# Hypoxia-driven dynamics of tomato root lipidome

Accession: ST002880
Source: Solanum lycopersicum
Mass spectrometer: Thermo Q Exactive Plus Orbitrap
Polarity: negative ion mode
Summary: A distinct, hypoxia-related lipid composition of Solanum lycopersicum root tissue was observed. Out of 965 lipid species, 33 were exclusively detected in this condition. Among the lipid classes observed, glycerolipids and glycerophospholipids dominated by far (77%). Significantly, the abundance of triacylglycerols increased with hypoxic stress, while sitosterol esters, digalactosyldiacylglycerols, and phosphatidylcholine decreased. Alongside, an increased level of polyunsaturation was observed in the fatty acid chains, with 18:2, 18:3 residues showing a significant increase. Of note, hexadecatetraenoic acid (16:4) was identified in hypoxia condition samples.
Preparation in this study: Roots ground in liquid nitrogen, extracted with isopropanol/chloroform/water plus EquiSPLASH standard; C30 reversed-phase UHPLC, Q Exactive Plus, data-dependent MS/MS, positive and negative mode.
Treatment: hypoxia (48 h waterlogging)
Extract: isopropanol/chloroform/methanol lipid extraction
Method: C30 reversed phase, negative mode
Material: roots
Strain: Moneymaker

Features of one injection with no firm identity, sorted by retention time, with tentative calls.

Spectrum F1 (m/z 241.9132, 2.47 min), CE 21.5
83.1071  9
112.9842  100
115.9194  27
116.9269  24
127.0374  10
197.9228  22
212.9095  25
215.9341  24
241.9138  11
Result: Likely inorganic or metal-containing ion. Estimated probability 0.80.

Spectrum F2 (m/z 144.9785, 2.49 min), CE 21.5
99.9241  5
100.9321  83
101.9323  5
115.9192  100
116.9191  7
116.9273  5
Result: Likely inorganic or metal-containing ion. Estimated probability 0.80. The spectrum may be mixed.

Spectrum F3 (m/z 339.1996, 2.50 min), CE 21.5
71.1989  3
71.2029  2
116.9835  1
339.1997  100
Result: Composition C19H31O3S-; not identified further. This scan alone may not settle the call.

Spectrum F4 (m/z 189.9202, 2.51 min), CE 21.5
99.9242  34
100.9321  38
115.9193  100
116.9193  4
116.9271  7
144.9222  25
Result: Likely inorganic or metal-containing ion. Estimated probability 0.80.

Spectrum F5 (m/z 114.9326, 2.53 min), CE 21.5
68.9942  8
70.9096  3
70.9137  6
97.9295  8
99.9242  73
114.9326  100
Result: Likely inorganic or metal-containing ion. This scan alone may not settle the call. Estimated probability 0.78.

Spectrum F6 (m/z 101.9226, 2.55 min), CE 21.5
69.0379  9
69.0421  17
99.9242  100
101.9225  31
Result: Likely inorganic or metal-containing ion. This scan alone may not settle the call. Estimated probability 0.78. The spectrum may be mixed.

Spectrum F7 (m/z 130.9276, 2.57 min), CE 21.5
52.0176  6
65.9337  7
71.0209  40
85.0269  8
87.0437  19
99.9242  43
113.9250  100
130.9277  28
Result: Likely inorganic or metal-containing ion. Estimated probability 0.80.

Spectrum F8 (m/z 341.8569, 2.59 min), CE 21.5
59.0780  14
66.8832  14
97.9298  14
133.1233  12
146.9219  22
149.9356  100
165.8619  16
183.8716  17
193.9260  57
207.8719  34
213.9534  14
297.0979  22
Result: Likely inorganic or metal-containing ion. Estimated probability 0.80.

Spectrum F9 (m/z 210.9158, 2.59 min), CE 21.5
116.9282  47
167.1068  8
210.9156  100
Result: Likely inorganic or metal-containing ion. This scan alone may not settle the call. Estimated probability 0.78.

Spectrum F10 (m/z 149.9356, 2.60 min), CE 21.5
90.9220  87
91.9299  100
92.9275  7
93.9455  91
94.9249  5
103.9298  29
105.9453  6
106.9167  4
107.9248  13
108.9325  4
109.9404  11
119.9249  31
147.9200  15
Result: Likely inorganic or metal-containing ion. Estimated probability 0.80.

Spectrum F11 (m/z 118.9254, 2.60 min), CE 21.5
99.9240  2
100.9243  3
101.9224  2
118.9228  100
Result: Likely inorganic or metal-containing ion. Estimated probability 0.80.

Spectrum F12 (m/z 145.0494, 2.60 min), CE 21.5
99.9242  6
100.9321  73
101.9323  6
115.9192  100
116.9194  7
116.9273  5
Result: Likely inorganic or metal-containing ion. Estimated probability 0.80. The spectrum may be mixed.

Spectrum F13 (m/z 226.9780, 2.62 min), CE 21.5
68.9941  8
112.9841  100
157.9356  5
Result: Likely inorganic or metal-containing ion. This scan alone may not settle the call. Estimated probability 0.78.

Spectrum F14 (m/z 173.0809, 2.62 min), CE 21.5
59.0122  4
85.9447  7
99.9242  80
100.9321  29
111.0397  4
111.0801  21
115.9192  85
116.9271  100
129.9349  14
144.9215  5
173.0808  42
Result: Likely inorganic or metal-containing ion. Estimated probability 0.80.

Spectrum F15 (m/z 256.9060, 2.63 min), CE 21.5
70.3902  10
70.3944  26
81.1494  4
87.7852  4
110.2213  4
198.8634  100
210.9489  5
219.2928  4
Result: Likely inorganic or metal-containing ion. This scan alone may not settle the call. Estimated probability 0.78.

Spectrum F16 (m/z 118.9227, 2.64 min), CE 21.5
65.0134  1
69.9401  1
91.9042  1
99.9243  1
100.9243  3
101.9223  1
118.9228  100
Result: Likely inorganic or metal-containing ion. Estimated probability 0.80.
